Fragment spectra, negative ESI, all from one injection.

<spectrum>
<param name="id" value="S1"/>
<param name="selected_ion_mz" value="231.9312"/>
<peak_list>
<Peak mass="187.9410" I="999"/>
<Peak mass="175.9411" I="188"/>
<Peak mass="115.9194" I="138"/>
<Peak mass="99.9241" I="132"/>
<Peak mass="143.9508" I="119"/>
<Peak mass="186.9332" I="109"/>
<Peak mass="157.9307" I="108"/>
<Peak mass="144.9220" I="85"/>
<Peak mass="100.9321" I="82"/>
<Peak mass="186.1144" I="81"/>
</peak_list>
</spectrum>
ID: Likely inorganic or metal-containing ion. RT 17.3 min. CE 21.5.

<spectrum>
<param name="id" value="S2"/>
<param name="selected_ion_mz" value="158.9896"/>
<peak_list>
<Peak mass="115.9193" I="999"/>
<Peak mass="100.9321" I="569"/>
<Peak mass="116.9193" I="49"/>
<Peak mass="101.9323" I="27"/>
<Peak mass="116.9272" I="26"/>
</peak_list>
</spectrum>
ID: Likely inorganic or metal-containing ion. The spectrum may be mixed. RT 17.3 min. CE 21.5.

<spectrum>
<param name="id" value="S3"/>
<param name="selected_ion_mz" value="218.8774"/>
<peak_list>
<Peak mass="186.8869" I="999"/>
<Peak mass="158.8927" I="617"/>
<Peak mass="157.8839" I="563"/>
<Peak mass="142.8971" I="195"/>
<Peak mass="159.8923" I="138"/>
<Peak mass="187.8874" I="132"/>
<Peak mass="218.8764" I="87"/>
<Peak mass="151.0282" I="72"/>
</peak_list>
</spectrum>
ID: Likely inorganic or metal-containing ion. RT 17.3 min. CE 21.5.

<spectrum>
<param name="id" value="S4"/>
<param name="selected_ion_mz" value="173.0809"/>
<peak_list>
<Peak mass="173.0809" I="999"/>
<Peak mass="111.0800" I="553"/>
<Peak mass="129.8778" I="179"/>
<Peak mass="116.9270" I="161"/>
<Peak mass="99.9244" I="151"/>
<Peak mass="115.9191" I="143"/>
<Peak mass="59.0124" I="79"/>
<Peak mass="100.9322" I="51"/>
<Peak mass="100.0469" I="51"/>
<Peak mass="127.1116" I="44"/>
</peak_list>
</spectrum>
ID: Likely inorganic or metal-containing ion. This scan alone may not settle the call. RT 17.3 min. CE 21.5.

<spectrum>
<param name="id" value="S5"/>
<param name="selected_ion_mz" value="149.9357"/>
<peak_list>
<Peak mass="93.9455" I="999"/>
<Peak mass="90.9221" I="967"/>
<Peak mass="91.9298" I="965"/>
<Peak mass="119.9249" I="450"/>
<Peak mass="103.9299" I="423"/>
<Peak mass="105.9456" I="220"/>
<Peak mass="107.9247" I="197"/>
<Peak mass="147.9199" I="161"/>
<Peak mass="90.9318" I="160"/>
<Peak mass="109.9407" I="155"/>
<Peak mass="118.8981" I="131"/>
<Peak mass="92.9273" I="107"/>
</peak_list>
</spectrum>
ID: Likely inorganic or metal-containing ion. RT 17.3 min. CE 21.5.

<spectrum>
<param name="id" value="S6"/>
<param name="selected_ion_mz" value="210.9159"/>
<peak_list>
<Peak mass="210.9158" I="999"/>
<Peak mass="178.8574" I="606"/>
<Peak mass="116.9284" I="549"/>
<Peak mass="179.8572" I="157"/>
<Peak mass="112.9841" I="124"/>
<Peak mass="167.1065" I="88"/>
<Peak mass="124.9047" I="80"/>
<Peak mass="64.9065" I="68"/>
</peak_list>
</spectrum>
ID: Likely inorganic or metal-containing ion. RT 17.3 min. CE 21.5.

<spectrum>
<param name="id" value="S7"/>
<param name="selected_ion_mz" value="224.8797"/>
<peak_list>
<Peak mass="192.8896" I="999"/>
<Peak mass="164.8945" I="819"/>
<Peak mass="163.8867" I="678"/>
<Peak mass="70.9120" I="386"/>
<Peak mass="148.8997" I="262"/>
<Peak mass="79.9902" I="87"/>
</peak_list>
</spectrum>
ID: Likely inorganic or metal-containing ion. RT 17.3 min. CE 21.5.

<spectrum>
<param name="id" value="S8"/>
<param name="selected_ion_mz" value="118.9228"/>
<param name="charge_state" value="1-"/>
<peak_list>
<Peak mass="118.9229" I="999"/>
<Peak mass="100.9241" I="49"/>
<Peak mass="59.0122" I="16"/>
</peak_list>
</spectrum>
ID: Likely inorganic or metal-containing ion. This scan alone may not settle the call. RT 17.4 min. CE 21.5.

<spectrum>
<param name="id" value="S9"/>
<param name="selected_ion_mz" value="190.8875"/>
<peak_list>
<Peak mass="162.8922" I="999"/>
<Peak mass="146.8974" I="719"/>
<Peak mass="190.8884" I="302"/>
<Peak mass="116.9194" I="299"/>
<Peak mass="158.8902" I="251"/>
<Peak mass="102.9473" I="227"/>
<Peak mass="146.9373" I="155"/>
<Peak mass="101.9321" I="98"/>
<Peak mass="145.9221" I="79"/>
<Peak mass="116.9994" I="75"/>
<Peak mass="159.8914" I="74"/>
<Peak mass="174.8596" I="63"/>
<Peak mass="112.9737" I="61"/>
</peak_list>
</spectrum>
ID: Likely inorganic or metal-containing ion. RT 17.4 min. CE 21.5.

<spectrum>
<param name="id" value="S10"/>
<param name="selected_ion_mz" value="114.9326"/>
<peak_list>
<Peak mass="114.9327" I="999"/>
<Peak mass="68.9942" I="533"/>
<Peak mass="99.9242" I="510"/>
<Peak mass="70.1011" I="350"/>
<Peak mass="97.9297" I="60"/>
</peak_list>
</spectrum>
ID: Likely inorganic or metal-containing ion. This scan alone may not settle the call. The spectrum may be mixed. RT 17.4 min. CE 21.5.

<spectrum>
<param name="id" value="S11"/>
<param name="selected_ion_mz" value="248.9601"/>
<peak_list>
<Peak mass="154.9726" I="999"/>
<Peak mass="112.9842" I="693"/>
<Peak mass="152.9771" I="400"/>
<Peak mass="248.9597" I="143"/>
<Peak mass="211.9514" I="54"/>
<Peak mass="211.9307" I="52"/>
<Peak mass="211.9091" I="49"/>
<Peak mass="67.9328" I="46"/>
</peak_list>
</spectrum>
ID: Likely inorganic or metal-containing ion. RT 17.4 min. CE 21.5.

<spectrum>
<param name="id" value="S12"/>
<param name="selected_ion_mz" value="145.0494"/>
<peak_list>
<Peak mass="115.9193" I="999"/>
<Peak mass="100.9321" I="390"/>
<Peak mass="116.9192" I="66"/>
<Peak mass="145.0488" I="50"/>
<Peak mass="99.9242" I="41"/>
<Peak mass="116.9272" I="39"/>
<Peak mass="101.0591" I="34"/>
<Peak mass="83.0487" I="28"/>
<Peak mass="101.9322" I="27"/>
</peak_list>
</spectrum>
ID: Likely inorganic or metal-containing ion. The spectrum may be mixed. RT 17.4 min. CE 21.5.

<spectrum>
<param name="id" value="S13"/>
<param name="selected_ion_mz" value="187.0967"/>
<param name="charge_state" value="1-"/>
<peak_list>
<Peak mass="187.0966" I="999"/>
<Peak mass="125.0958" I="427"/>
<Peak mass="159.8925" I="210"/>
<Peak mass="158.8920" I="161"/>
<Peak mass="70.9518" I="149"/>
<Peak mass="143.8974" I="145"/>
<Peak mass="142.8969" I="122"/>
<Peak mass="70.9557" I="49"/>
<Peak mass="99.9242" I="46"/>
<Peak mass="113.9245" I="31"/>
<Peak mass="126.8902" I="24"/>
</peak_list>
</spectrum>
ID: Likely inorganic or metal-containing ion. This scan alone may not settle the call. RT 17.4 min. CE 21.5.

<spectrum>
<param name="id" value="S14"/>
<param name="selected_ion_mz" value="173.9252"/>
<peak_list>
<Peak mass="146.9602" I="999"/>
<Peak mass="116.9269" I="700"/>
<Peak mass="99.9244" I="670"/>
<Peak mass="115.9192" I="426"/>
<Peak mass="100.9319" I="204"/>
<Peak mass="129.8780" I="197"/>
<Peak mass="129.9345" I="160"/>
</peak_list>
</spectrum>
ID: Likely inorganic or metal-containing ion. RT 17.4 min. CE 21.5.

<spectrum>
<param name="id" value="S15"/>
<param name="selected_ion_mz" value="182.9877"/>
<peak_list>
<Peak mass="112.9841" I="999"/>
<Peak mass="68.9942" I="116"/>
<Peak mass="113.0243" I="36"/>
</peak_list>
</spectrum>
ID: Likely inorganic or metal-containing ion. This scan alone may not settle the call. RT 17.4 min. CE 21.5.

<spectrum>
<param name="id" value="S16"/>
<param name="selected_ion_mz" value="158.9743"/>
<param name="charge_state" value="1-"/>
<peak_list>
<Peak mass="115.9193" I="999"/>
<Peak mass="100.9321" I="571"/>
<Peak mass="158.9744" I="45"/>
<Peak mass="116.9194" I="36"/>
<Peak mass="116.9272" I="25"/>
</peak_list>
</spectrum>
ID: Likely inorganic or metal-containing ion. RT 17.4 min. CE 21.5.

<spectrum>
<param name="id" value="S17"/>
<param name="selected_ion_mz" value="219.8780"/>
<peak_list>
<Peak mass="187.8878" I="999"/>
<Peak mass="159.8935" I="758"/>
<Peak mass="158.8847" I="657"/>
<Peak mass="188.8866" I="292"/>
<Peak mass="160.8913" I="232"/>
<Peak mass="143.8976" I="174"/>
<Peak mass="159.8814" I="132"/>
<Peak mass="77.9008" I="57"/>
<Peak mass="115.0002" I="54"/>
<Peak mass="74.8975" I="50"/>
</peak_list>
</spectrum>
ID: Likely inorganic or metal-containing ion. RT 17.4 min. CE 21.5.

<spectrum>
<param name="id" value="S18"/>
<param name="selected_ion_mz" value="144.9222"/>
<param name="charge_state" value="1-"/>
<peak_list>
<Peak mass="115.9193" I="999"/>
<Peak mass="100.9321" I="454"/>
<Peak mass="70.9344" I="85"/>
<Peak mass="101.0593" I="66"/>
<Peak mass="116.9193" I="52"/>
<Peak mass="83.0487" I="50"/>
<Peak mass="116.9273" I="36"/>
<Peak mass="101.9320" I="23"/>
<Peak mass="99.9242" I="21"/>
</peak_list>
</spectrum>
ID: Likely inorganic or metal-containing ion. RT 17.4 min. CE 21.5.

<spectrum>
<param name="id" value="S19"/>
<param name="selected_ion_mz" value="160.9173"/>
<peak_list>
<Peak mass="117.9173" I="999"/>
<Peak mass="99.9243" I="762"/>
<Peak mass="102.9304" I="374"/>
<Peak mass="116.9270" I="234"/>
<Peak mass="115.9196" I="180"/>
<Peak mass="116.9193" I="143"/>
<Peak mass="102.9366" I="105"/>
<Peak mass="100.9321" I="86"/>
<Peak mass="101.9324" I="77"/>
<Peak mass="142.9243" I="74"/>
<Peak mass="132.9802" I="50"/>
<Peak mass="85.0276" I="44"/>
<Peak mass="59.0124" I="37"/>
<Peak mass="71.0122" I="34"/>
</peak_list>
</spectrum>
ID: Likely inorganic or metal-containing ion. The spectrum may be mixed. RT 17.4 min. CE 21.5.

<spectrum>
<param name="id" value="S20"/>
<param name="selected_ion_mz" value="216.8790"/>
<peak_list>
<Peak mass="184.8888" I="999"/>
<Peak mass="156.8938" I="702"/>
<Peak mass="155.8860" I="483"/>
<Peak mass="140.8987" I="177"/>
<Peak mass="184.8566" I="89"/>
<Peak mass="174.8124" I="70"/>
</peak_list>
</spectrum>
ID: Likely inorganic or metal-containing ion. RT 17.4 min. CE 21.5.

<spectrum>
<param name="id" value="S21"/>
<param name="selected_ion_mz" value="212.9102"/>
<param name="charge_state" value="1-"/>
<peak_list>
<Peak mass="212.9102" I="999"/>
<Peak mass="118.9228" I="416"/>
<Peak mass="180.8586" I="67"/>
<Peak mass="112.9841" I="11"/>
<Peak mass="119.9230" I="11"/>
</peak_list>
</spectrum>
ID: Likely inorganic or metal-containing ion. RT 17.4 min. CE 21.5.

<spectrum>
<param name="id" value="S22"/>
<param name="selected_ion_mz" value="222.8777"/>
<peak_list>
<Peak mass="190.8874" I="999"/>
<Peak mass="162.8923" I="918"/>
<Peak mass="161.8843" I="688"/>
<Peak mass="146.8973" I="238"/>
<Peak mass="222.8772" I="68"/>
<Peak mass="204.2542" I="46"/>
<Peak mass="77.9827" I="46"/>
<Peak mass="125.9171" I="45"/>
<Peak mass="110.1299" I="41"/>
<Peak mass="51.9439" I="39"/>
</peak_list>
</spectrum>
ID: Likely inorganic or metal-containing ion. RT 17.4 min. CE 21.5.

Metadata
Organism or sample type: Solanum lycopersicum
Acquired on: Thermo Q Exactive Plus Orbitrap
Treatment: control (no waterlogging)
Method: C30 reversed phase, negative mode
Extract: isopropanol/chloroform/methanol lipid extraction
Strain: Moneymaker
Material: roots
Data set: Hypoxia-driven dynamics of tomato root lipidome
